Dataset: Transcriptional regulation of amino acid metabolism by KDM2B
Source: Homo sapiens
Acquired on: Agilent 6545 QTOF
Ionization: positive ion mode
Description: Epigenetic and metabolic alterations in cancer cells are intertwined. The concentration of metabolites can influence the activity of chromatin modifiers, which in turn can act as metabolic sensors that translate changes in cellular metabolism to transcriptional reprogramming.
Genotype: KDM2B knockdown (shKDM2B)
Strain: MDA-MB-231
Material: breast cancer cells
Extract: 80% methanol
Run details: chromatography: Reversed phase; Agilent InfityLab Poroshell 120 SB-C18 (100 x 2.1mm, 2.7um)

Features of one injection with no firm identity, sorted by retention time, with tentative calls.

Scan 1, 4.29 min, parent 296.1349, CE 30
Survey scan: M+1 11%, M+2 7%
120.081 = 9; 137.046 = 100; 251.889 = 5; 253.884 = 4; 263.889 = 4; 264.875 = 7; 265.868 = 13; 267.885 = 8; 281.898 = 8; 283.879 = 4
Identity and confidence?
Formula candidates: C12H18N5O4+ (score 0.44, explains 33%). Small ions: 137.046 C5H5N4O+.

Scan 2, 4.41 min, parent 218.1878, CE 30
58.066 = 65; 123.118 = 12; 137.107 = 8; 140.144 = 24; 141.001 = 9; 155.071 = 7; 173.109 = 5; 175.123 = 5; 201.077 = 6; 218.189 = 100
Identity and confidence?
Small ions: 140.144 C9H18N+, 58.066 C3H8N+.

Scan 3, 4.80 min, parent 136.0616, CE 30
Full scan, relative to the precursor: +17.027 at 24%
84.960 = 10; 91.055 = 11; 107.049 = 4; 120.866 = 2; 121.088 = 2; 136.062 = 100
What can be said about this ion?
Best ion formula, uncertain: C5H6N5+. Possibly formed in the source.

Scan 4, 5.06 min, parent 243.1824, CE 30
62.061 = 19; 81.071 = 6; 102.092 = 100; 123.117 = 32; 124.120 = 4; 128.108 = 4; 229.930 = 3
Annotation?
Small ions: 102.092 C5H12NO+, 81.071 C6H9+.

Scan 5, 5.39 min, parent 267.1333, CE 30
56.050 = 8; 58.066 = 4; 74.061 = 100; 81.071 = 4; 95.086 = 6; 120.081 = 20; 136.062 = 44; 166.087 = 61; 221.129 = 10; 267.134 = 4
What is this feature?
[M+H]+ of C13H18N2O4; probably H-Thr-Phe-OH, CC(O)C(N)C(=O)NC(Cc1ccccc1)C(=O)O or a near isomer. Class: Carboxylic acids and derivatives.
Candidates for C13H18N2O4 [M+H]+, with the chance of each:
  H-Thr-Phe-OH, CC(O)C(N)C(=O)NC(Cc1ccccc1)C(=O)O 77%
  something else 23%
Fragment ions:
  56.050: C3H6N+
  58.066: C3H8N+
  74.061: C3H8NO+
  95.086: C7H11+
  120.081: C8H10N+
  166.087: C9H12NO2+
  221.129: C12H17N2O2+ loss of CH2O2
  267.134: C13H19N2O4+ precursor

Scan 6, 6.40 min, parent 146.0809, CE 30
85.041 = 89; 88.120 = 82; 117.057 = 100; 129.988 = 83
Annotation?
Best ion formula, uncertain: C6H12NO3+. Much of the strong signal is not assigned to this ion.

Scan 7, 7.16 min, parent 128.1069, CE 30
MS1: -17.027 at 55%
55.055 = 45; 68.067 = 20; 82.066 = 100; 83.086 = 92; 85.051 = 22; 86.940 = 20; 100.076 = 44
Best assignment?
Ion C7H14NO+, likely [M+H]+ of C7H13NO; structure open.
Candidates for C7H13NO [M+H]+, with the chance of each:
  N-Cyclohexylformamide, O=CNC1CCCCC1 25%
  Cyclohexanecarboxamide, NC(=O)C1CCCCC1 4%
  something else 71%
Fragment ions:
  55.055: C4H7+ loss of C3H7NO
  82.066: C5H8N+ loss of C2H6O
  83.086: C6H11+ loss of CH3NO
  100.076: C5H10NO+ loss of C2H4

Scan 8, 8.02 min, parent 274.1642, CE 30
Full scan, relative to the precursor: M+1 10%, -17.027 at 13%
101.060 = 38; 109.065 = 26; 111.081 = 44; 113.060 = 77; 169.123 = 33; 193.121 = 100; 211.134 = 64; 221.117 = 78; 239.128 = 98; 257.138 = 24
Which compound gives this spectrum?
Ion C13H24NO5+, likely [M+NH4]+ of C13H20O5; structure open.
Candidates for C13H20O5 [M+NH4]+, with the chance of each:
  CC1CC(C)(C2OC(=O)C(C)C(O)C2C)OC1=O 37%
  CC(=O)C1(C)CC2(O)CC(C)(C(C)=O)OC2(C)O1 8%
  something else 55%
Fragment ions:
  101.060: C5H9O2+
  109.065: C7H9O+
  111.081: C7H11O+
  113.060: C6H9O2+
  169.123: C10H17O2+
  211.134: C12H19O3+ loss of CH5NO2
  239.128: C13H19O4+ loss of H2O + NH3

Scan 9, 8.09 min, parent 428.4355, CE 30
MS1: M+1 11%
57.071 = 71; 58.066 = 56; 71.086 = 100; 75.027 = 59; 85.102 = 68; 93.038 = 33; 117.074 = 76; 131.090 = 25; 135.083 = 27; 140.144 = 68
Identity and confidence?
Small ions: 140.144 C9H18N+, 85.102 C6H13+, 71.086 C5H11+.

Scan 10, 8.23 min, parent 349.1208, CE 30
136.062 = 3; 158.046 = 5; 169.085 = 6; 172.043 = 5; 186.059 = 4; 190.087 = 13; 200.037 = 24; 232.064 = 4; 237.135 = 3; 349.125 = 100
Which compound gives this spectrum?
Small ions: 158.046 C6H8NO4+, 136.062 C5H6N5+.

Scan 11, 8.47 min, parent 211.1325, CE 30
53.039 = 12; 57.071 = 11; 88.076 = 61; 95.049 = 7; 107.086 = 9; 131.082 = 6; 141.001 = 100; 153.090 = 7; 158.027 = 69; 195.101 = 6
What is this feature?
Best ion formula, uncertain: C12H19O3+. Much of the strong signal is not assigned to this ion.

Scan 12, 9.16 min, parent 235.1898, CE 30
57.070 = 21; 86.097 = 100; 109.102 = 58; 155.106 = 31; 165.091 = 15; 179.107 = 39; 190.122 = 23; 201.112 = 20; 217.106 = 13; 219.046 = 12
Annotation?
Small ions: 86.097 C5H12N+, 57.070 C4H9+.

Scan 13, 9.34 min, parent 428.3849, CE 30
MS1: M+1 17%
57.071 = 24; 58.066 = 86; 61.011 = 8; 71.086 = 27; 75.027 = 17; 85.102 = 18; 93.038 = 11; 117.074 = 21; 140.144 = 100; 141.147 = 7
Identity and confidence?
Formula candidates: C24H50N3O3+ (score 0.08, explains 48%). Small ions: 140.144 C9H18N+, 85.102 C6H13+, 71.086 C5H11+, 58.066 C3H8N+.

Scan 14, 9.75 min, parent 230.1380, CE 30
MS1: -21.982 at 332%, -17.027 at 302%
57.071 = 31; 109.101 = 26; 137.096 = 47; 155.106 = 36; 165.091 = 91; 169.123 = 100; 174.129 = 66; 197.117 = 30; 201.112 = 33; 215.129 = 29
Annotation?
Best ion formula, uncertain: C11H20NO4+.
Fragment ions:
  57.071: C4H9+
  109.101: C8H13+
  137.096: C9H13O+ loss of C2H7NO3
  165.091: C10H13O2+ loss of CH7NO2
  169.123: C10H17O2+ loss of CH3NO2

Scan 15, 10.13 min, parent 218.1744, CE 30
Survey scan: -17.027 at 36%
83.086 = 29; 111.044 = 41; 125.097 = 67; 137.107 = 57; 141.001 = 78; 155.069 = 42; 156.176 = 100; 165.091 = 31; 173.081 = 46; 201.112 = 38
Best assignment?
Best ion formula, uncertain: C11H24NO3+.

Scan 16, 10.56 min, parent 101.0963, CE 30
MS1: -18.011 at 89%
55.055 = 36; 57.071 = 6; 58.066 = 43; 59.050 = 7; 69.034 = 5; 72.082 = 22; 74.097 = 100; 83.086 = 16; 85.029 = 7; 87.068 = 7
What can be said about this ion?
Ion formula C6H13O+; adduct and structure open. This ion alone may not settle the call.

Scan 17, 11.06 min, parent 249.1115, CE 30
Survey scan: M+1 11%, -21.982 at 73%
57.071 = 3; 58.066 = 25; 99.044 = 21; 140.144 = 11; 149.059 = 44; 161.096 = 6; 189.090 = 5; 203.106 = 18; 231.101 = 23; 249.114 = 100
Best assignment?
Ion formula C14H17O4+; adduct and structure open. This ion alone may not settle the call.

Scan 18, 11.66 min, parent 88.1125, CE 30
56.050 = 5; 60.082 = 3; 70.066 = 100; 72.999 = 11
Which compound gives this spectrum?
No annotation.

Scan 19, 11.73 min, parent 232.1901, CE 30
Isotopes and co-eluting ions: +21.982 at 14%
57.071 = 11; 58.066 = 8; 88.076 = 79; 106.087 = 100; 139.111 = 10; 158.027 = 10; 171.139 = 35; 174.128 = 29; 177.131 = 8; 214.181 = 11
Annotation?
[M+H]+ of C12H25NO3, probably N,N-bis(2-hydroxyethyl)octanamide, CCCCCCCC(=O)N(CCO)CCO. Class: Fatty Acyls.
Candidates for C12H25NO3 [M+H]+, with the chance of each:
  N,N-bis(2-hydroxyethyl)octanamide, CCCCCCCC(=O)N(CCO)CCO 75%
  something else 25%
Fragment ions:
  57.071: C4H9+
  58.066: C3H8N+
  88.076: C4H10NO+
  106.087: C4H12NO2+
  139.111: C9H15O+ loss of C3H11NO2
  171.139: C10H19O2+ loss of C2H7NO
  214.181: C12H24NO2+ loss of H2O

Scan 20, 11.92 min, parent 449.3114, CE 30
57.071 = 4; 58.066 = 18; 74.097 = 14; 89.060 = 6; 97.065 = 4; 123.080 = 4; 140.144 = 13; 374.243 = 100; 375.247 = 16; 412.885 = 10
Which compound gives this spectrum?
Small ions: 140.144 C9H18N+, 89.060 C4H9O2+, 74.097 C4H12N+.

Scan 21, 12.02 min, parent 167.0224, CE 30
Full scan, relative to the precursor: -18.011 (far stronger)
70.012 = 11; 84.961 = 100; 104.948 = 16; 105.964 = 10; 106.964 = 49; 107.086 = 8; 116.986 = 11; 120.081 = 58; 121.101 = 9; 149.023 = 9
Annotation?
Likely inorganic or metal-containing ion.

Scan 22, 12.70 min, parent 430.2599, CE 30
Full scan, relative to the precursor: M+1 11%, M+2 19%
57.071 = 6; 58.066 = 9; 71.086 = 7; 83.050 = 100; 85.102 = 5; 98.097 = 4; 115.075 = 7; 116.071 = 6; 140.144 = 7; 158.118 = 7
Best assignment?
Small ions: 140.144 C9H18N+, 116.071 C5H10NO2+, 115.075 C6H11O2+, 85.102 C6H13+, 83.050 C5H7O+, 71.086 C5H11+.

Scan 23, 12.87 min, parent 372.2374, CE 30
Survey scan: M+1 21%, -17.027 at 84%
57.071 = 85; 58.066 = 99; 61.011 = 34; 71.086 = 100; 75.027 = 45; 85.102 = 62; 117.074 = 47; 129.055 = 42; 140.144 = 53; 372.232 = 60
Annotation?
Small ions: 140.144 C9H18N+, 129.055 C6H9O3+, 85.102 C6H13+, 71.086 C5H11+.

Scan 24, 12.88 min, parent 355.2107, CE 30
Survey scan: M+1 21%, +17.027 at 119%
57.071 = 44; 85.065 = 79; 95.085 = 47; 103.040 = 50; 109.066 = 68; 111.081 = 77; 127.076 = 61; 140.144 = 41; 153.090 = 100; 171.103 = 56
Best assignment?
Best ion formula, uncertain: C19H31O6+.
Fragment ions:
  57.071: C4H9+
  85.065: C5H9O+
  95.085: C7H11+
  103.040: C4H7O3+
  109.066: C7H9O+
  111.081: C7H11O+
  127.076: C7H11O2+
  171.103: C9H15O3+

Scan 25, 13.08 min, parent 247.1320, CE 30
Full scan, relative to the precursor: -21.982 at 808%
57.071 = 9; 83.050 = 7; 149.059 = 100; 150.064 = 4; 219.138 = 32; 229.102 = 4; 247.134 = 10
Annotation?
Best ion formula, uncertain: C15H19O3+. This ion alone may not settle the call.
Fragment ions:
  57.071: C4H9+
  83.050: C5H7O+
  149.059: C9H9O2+ loss of C6H10O
  219.138: C14H19O2+ loss of CO
  247.134: C15H19O3+ precursor

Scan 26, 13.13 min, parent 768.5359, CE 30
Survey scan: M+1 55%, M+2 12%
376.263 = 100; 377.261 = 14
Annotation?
[2M+NH4]+ of C21H33N3O3, probably CC(C)(C)C(=O)Nc1cc(NC(=O)C(C)(C)C)cc(NC(=O)C(C)(C)C)c1. This ion alone may not settle the call.
Fragment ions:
  377.261: C25H33N2O+

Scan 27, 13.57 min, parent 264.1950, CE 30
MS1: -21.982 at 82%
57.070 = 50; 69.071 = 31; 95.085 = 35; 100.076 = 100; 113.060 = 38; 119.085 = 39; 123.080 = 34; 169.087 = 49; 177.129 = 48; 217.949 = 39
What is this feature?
Best ion formula, uncertain: C16H26NO2+.
Fragment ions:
  57.070: C4H9+
  69.071: C5H9+
  95.085: C7H11+
  100.076: C5H10NO+
  113.060: C6H9O2+
  119.085: C9H11+
  123.080: C8H11O+
  177.129: C12H17O+ loss of C4H9NO

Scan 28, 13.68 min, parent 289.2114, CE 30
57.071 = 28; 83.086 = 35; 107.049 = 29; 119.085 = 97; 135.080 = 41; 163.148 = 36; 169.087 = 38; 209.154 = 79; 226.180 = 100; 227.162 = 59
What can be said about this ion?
Best ion formula, uncertain: C14H29N2O4+. This ion alone may not settle the call.
Fragment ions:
  57.071: C4H9+
  83.086: C6H11+
  107.049: C7H7O+
  119.085: C9H11+
  135.080: C9H11O+
  163.148: C12H19+
  209.154: C13H21O2+ loss of CH8N2O2

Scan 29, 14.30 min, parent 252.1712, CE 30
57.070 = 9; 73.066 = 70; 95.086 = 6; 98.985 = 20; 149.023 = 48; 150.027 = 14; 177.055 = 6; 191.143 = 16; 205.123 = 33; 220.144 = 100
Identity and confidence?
Small ions: 95.086 C7H11+, 57.070 C4H9+.

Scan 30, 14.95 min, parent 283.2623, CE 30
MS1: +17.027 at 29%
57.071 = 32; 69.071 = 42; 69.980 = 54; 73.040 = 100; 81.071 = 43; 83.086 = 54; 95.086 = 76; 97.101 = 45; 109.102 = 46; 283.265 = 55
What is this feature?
Ion C18H35O2+, likely [M+H]+ of C18H34O2; structure open.
Fragment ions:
  57.071: C4H9+
  69.071: C5H9+
  81.071: C6H9+
  83.086: C6H11+
  95.086: C7H11+
  97.101: C7H13+
  109.102: C8H13+
  283.265: C18H35O2+ precursor

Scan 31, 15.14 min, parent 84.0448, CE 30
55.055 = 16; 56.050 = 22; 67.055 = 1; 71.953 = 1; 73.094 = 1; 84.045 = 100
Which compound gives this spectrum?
Precursor loses CO to 56.050. Small ions: 56.050 C3H6N+.

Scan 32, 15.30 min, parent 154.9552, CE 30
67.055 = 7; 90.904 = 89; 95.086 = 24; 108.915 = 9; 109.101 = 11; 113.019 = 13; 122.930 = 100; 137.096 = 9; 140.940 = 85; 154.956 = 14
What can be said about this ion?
Precursor loses CH4O to 122.930.

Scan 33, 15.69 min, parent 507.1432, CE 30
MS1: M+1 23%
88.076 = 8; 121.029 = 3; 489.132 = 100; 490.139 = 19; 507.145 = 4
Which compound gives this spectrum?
Formula candidates: C32H24FO3S+ (score 0.11, explains 50%). Small ions: 88.076 C4H10NO+.

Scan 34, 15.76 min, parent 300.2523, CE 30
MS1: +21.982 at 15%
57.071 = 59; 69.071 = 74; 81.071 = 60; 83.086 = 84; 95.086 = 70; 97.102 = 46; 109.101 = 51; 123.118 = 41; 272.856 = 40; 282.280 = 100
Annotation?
Ion formula C17H34NO3+; adduct and structure open.
Fragment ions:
  57.071: C4H9+
  69.071: C5H9+
  81.071: C6H9+
  83.086: C6H11+
  95.086: C7H11+
  97.102: C7H13+
  109.101: C8H13+
  123.118: C9H15+
